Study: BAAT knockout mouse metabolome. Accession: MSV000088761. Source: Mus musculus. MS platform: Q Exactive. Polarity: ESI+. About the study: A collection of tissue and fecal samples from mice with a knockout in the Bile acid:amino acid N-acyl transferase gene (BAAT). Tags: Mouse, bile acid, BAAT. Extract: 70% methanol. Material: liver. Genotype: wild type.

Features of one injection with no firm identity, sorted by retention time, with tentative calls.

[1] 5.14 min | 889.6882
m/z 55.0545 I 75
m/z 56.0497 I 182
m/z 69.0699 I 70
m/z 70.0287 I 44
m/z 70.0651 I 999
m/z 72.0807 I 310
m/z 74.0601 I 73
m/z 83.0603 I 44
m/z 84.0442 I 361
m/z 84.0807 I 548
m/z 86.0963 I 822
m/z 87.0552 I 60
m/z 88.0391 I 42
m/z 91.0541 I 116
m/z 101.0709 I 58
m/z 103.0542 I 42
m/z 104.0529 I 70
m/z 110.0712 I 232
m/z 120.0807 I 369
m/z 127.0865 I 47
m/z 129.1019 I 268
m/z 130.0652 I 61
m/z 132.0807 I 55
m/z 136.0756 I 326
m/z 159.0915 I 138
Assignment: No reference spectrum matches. No formula scored well. By mass alone: 159.0915 C10H11N2+, 136.0756 C8H10NO+, 132.0807 C9H10N+, 130.0652 C9H8N+, 129.1019 C6H13N2O+, 120.0807 C8H10N+, 110.0712 C5H8N3+, 101.0709 C4H9N2O+, 91.0541 C7H7+, 87.0552 C3H7N2O+, 86.0963 C5H12N+, 84.0807 C5H10N+, 84.0442 C4H6NO+, 74.0601 C3H8NO+, 72.0807 C4H10N+, 70.0651 C4H8N+, 69.0699 C5H9+, 56.0497 C3H6N+, 55.0545 C4H7+. Often a marker: 136.0756 (tyrosine immonium), 120.0807 (phenylalanine immonium), 110.0712 (histidine immonium); isomers are possible.

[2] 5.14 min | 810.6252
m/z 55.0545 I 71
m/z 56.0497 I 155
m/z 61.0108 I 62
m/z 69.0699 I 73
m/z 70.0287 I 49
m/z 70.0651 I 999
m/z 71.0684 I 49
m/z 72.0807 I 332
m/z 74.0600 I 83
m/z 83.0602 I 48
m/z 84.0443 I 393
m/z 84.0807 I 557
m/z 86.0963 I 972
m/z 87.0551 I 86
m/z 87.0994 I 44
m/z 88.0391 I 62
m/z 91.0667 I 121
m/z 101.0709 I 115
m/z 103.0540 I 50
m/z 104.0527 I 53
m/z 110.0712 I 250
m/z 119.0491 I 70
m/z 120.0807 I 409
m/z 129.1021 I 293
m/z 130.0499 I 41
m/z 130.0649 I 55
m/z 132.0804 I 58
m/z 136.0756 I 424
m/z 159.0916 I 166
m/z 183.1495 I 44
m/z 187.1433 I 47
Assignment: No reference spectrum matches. No formula scored well. By mass alone: 159.0916 C10H11N2+, 136.0756 C8H10NO+, 132.0804 C9H10N+, 130.0649 C9H8N+, 129.1021 C6H13N2O+, 120.0807 C8H10N+, 110.0712 C5H8N3+, 103.0540 C8H7+, 101.0709 C4H9N2O+, 88.0391 C3H6NO2+, 87.0551 C3H7N2O+, 86.0963 C5H12N+, 84.0807 C5H10N+, 84.0443 C4H6NO+, 74.0600 C3H8NO+, 72.0807 C4H10N+, 70.0651 C4H8N+, 69.0699 C5H9+, 56.0497 C3H6N+, 55.0545 C4H7+. Often a marker: 159.0916 (tryptophan immonium), 136.0756 (tyrosine immonium), 120.0807 (phenylalanine immonium); isomers are possible.

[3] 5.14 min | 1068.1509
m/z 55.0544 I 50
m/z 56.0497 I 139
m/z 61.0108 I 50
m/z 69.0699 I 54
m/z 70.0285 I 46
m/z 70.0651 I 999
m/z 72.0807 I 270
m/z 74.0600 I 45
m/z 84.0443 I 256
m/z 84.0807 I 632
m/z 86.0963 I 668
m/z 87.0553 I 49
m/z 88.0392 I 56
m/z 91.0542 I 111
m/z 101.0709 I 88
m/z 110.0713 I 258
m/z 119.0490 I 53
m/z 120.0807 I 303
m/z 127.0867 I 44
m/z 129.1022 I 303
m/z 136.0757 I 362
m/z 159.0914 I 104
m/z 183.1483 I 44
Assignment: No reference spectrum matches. No formula scored well. By mass alone: 159.0914 C10H11N2+, 136.0757 C8H10NO+, 129.1022 C6H13N2O+, 120.0807 C8H10N+, 110.0713 C5H8N3+, 101.0709 C4H9N2O+, 91.0542 C7H7+, 88.0392 C3H6NO2+, 86.0963 C5H12N+, 84.0807 C5H10N+, 84.0443 C4H6NO+, 72.0807 C4H10N+, 70.0651 C4H8N+, 69.0699 C5H9+, 56.0497 C3H6N+. Often a marker: 136.0757 (tyrosine immonium), 120.0807 (phenylalanine immonium), 110.0713 (histidine immonium); isomers are possible.

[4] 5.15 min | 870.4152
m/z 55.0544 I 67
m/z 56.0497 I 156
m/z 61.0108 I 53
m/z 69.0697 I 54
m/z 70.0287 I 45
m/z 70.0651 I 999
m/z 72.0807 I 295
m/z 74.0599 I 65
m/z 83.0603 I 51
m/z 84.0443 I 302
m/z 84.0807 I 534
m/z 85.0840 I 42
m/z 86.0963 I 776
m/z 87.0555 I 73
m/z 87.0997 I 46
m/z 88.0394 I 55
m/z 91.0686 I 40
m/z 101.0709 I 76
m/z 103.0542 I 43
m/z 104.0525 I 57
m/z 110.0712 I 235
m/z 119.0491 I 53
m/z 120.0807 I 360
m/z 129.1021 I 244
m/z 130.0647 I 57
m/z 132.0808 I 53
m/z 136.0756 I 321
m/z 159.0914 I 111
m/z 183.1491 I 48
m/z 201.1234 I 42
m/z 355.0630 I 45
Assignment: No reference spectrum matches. No formula scored well. By mass alone: 159.0914 C10H11N2+, 136.0756 C8H10NO+, 132.0808 C9H10N+, 130.0647 C9H8N+, 129.1021 C6H13N2O+, 120.0807 C8H10N+, 110.0712 C5H8N3+, 101.0709 C4H9N2O+, 88.0394 C3H6NO2+, 87.0555 C3H7N2O+, 86.0963 C5H12N+, 84.0807 C5H10N+, 84.0443 C4H6NO+, 83.0603 C4H7N2+, 74.0599 C3H8NO+, 72.0807 C4H10N+, 70.0651 C4H8N+, 69.0697 C5H9+, 56.0497 C3H6N+, 55.0544 C4H7+. Often a marker: 136.0756 (tyrosine immonium), 120.0807 (phenylalanine immonium), 110.0712 (histidine immonium); isomers are possible.

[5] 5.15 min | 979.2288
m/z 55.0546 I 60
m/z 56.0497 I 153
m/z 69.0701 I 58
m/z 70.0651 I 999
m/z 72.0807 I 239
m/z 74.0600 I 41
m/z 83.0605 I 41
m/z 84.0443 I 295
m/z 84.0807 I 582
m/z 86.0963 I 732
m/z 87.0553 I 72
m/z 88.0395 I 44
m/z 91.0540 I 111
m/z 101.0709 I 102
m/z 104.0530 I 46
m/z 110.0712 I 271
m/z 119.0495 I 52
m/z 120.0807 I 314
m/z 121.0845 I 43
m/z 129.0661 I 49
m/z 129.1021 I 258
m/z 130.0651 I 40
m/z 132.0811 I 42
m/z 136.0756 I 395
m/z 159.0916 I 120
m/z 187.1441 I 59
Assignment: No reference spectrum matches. No formula scored well. By mass alone: 159.0916 C10H11N2+, 136.0756 C8H10NO+, 129.1021 C6H13N2O+, 120.0807 C8H10N+, 110.0712 C5H8N3+, 101.0709 C4H9N2O+, 91.0540 C7H7+, 87.0553 C3H7N2O+, 86.0963 C5H12N+, 84.0807 C5H10N+, 84.0443 C4H6NO+, 72.0807 C4H10N+, 70.0651 C4H8N+, 69.0701 C5H9+, 56.0497 C3H6N+, 55.0546 C4H7+. Often a marker: 136.0756 (tyrosine immonium), 120.0807 (phenylalanine immonium), 110.0712 (histidine immonium); isomers are possible.

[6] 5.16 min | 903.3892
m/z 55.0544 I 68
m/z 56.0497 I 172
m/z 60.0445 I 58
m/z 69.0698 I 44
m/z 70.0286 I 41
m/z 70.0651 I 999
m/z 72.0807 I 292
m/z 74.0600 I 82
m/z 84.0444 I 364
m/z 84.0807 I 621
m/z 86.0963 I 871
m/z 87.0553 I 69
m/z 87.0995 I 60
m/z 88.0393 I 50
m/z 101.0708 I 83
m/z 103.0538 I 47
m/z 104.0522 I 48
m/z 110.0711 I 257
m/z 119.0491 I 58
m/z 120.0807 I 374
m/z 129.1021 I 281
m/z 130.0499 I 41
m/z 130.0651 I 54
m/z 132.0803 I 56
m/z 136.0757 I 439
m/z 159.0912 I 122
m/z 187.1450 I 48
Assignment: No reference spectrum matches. No formula scored well. By mass alone: 159.0912 C10H11N2+, 136.0757 C8H10NO+, 132.0803 C9H10N+, 130.0651 C9H8N+, 129.1021 C6H13N2O+, 120.0807 C8H10N+, 110.0711 C5H8N3+, 101.0708 C4H9N2O+, 88.0393 C3H6NO2+, 87.0553 C3H7N2O+, 86.0963 C5H12N+, 84.0807 C5H10N+, 84.0444 C4H6NO+, 74.0600 C3H8NO+, 72.0807 C4H10N+, 70.0651 C4H8N+, 60.0445 C2H6NO+, 56.0497 C3H6N+, 55.0544 C4H7+. Often a marker: 136.0757 (tyrosine immonium), 120.0807 (phenylalanine immonium), 110.0711 (histidine immonium); isomers are possible.

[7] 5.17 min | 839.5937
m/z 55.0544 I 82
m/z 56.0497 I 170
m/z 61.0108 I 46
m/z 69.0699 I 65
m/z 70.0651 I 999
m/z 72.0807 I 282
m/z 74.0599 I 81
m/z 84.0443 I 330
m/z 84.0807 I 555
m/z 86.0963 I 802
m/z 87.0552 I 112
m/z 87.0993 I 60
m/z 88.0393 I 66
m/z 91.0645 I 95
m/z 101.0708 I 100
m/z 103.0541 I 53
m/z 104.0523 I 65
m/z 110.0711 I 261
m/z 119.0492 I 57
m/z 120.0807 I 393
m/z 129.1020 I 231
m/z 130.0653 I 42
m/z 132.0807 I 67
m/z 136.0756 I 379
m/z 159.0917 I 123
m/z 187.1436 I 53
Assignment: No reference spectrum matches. No formula scored well. By mass alone: 159.0917 C10H11N2+, 136.0756 C8H10NO+, 132.0807 C9H10N+, 129.1020 C6H13N2O+, 120.0807 C8H10N+, 110.0711 C5H8N3+, 103.0541 C8H7+, 101.0708 C4H9N2O+, 88.0393 C3H6NO2+, 87.0552 C3H7N2O+, 86.0963 C5H12N+, 84.0807 C5H10N+, 84.0443 C4H6NO+, 74.0599 C3H8NO+, 72.0807 C4H10N+, 70.0651 C4H8N+, 69.0699 C5H9+, 56.0497 C3H6N+, 55.0544 C4H7+. Often a marker: 136.0756 (tyrosine immonium), 120.0807 (phenylalanine immonium), 110.0711 (histidine immonium); isomers are possible.

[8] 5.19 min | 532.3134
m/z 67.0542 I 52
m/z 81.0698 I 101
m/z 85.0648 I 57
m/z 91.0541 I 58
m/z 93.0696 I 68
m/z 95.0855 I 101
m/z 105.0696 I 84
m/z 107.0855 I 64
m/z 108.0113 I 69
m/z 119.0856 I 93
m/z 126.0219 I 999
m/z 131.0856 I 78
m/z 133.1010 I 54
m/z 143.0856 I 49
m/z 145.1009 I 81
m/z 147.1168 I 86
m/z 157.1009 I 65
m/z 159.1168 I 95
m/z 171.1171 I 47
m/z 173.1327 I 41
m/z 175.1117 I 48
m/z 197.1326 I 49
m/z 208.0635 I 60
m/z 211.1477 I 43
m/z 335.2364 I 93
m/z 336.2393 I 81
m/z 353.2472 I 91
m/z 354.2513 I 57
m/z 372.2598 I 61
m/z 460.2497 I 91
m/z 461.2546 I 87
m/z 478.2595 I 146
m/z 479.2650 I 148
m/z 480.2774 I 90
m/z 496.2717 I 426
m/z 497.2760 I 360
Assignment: Ion C26H47N2O7S+, likely [M+NH4]+ of C26H43NO7S; structure open. What was isolated is the M+1 isotope of that ion. Estimated probability 0.85.

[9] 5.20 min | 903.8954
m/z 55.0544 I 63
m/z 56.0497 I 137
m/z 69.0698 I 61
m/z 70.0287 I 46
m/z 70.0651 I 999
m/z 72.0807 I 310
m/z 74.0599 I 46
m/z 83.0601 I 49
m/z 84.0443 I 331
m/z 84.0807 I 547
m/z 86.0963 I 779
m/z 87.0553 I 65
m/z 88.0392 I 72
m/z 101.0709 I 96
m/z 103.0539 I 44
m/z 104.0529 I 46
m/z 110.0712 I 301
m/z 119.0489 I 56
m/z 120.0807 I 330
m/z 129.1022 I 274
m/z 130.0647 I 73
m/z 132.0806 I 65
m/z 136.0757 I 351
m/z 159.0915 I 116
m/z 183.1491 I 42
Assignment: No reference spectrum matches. No formula scored well. By mass alone: 159.0915 C10H11N2+, 136.0757 C8H10NO+, 132.0806 C9H10N+, 130.0647 C9H8N+, 129.1022 C6H13N2O+, 120.0807 C8H10N+, 110.0712 C5H8N3+, 101.0709 C4H9N2O+, 88.0392 C3H6NO2+, 87.0553 C3H7N2O+, 86.0963 C5H12N+, 84.0807 C5H10N+, 84.0443 C4H6NO+, 72.0807 C4H10N+, 70.0651 C4H8N+, 69.0698 C5H9+, 56.0497 C3H6N+, 55.0544 C4H7+. Often a marker: 136.0757 (tyrosine immonium), 120.0807 (phenylalanine immonium), 110.0712 (histidine immonium); isomers are possible.

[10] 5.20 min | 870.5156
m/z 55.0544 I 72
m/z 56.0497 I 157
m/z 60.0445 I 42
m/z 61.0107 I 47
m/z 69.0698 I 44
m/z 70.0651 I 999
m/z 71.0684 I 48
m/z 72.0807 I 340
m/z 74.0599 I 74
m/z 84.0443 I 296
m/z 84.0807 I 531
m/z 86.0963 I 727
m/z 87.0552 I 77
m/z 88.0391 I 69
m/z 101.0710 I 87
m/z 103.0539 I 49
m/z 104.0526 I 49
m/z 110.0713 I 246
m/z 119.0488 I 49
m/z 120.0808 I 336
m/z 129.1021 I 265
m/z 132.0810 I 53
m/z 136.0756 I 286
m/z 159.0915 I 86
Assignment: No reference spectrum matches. No formula scored well. By mass alone: 159.0915 C10H11N2+, 136.0756 C8H10NO+, 132.0810 C9H10N+, 129.1021 C6H13N2O+, 120.0808 C8H10N+, 110.0713 C5H8N3+, 101.0710 C4H9N2O+, 88.0391 C3H6NO2+, 87.0552 C3H7N2O+, 86.0963 C5H12N+, 84.0807 C5H10N+, 84.0443 C4H6NO+, 74.0599 C3H8NO+, 72.0807 C4H10N+, 70.0651 C4H8N+, 56.0497 C3H6N+, 55.0544 C4H7+. Often a marker: 136.0756 (tyrosine immonium), 120.0808 (phenylalanine immonium), 110.0713 (histidine immonium); isomers are possible.

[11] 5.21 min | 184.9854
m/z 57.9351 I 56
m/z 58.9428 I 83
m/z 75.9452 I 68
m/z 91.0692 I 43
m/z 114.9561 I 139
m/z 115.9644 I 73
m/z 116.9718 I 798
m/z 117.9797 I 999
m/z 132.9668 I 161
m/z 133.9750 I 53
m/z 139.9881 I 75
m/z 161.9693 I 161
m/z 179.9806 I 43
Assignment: Likely inorganic or metal-containing ion. Estimated probability 0.80.

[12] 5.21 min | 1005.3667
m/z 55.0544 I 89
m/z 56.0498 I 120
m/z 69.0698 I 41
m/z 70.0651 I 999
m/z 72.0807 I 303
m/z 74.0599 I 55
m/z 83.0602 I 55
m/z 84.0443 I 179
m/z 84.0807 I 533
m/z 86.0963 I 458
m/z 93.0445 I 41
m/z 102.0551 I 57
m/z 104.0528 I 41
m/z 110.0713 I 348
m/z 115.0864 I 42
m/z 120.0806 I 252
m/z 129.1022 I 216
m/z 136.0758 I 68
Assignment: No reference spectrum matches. No formula scored well. By mass alone: 136.0758 C8H10NO+, 129.1022 C6H13N2O+, 120.0806 C8H10N+, 110.0713 C5H8N3+, 102.0551 C4H8NO2+, 86.0963 C5H12N+, 84.0807 C5H10N+, 84.0443 C4H6NO+, 83.0602 C4H7N2+, 74.0599 C3H8NO+, 72.0807 C4H10N+, 70.0651 C4H8N+, 56.0498 C3H6N+, 55.0544 C4H7+. Often a marker: 120.0806 (phenylalanine immonium), 110.0713 (histidine immonium), 86.0963 (leucine or isoleucine immonium); isomers are possible.

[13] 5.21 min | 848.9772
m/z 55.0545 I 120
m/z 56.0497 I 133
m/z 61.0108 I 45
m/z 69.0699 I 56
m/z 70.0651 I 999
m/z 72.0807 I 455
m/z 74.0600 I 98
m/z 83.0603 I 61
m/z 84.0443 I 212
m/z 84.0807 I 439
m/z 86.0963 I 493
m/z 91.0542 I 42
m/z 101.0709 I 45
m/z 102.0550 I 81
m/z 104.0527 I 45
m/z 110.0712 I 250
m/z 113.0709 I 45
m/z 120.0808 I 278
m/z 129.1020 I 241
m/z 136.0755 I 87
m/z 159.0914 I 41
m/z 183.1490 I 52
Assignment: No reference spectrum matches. No formula scored well. By mass alone: 136.0755 C8H10NO+, 129.1020 C6H13N2O+, 120.0808 C8H10N+, 110.0712 C5H8N3+, 102.0550 C4H8NO2+, 86.0963 C5H12N+, 84.0807 C5H10N+, 84.0443 C4H6NO+, 83.0603 C4H7N2+, 74.0600 C3H8NO+, 72.0807 C4H10N+, 70.0651 C4H8N+, 69.0699 C5H9+, 56.0497 C3H6N+, 55.0545 C4H7+. Often a marker: 120.0808 (phenylalanine immonium), 110.0712 (histidine immonium), 86.0963 (leucine or isoleucine immonium); isomers are possible.

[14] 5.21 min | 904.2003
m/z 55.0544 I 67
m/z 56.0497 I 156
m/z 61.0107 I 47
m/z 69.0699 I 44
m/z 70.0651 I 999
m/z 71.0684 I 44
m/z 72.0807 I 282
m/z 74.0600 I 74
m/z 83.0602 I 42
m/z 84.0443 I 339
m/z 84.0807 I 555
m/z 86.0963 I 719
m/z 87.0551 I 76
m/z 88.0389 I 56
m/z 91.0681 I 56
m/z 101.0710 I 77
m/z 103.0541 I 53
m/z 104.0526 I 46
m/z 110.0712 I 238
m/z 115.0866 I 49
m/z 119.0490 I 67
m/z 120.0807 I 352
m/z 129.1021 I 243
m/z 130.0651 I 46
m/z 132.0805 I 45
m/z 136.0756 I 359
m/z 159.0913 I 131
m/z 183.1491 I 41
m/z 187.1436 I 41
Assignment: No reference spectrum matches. No formula scored well. By mass alone: 159.0913 C10H11N2+, 136.0756 C8H10NO+, 129.1021 C6H13N2O+, 120.0807 C8H10N+, 110.0712 C5H8N3+, 103.0541 C8H7+, 101.0710 C4H9N2O+, 88.0389 C3H6NO2+, 87.0551 C3H7N2O+, 86.0963 C5H12N+, 84.0807 C5H10N+, 84.0443 C4H6NO+, 74.0600 C3H8NO+, 72.0807 C4H10N+, 70.0651 C4H8N+, 56.0497 C3H6N+, 55.0544 C4H7+. Often a marker: 136.0756 (tyrosine immonium), 120.0807 (phenylalanine immonium), 110.0712 (histidine immonium); isomers are possible.

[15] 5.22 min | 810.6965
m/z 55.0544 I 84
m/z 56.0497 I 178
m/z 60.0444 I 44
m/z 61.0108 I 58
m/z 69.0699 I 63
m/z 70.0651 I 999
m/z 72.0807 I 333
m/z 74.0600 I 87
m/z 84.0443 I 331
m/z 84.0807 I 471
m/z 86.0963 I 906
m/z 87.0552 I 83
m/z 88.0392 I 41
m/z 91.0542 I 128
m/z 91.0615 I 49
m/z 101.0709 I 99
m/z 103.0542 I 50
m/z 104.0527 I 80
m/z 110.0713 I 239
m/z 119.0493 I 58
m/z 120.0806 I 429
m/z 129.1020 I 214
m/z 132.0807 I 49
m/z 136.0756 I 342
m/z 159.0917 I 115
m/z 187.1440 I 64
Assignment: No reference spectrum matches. No formula scored well. By mass alone: 159.0917 C10H11N2+, 136.0756 C8H10NO+, 129.1020 C6H13N2O+, 120.0806 C8H10N+, 110.0713 C5H8N3+, 103.0542 C8H7+, 101.0709 C4H9N2O+, 91.0542 C7H7+, 87.0552 C3H7N2O+, 86.0963 C5H12N+, 84.0807 C5H10N+, 84.0443 C4H6NO+, 74.0600 C3H8NO+, 72.0807 C4H10N+, 70.0651 C4H8N+, 69.0699 C5H9+, 56.0497 C3H6N+, 55.0544 C4H7+. Often a marker: 136.0756 (tyrosine immonium), 120.0806 (phenylalanine immonium), 110.0713 (histidine immonium); isomers are possible.

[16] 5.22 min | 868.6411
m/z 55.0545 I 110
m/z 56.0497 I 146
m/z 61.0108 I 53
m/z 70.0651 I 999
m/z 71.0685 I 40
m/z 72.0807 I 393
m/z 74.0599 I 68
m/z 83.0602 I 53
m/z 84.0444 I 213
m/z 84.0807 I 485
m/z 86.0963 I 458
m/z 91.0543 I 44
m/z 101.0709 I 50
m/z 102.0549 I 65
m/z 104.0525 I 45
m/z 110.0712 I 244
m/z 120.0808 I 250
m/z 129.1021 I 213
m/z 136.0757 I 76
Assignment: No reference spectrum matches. No formula scored well. By mass alone: 136.0757 C8H10NO+, 129.1021 C6H13N2O+, 120.0808 C8H10N+, 110.0712 C5H8N3+, 102.0549 C4H8NO2+, 101.0709 C4H9N2O+, 86.0963 C5H12N+, 84.0807 C5H10N+, 84.0444 C4H6NO+, 83.0602 C4H7N2+, 74.0599 C3H8NO+, 72.0807 C4H10N+, 70.0651 C4H8N+, 56.0497 C3H6N+, 55.0545 C4H7+. Often a marker: 120.0808 (phenylalanine immonium), 110.0712 (histidine immonium), 86.0963 (leucine or isoleucine immonium); isomers are possible.
